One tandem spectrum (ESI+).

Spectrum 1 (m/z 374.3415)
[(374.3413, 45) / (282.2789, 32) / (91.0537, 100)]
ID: Ion C25H44NO+, likely [M+H]+ of C25H43NO; structure open. (p = 0.84). Retention time: 9.1 min.
Candidates, with the chance of each: n-benzyloctadecanamide, CCCCCCCCCCCCCCCCCC(=O)NCc1ccccc1 as [M+H]+ (0.19); benzyl-hexadecanoyl-dimethylazanium, CCCCCCCCCCCCCCCC(=O)[N+](C)(C)Cc1ccccc1 as [M]+ (0.05); something else (0.76)
Peak formulas, by exact mass: m/z 91.0537 C7H7+; m/z 282.2789 C18H36NO+; m/z 374.3413 C25H44NO+ precursor

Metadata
Organism listed for the study: Amycolatopsis japonicum
Acquired on: Orbitrap ID-X
Preparation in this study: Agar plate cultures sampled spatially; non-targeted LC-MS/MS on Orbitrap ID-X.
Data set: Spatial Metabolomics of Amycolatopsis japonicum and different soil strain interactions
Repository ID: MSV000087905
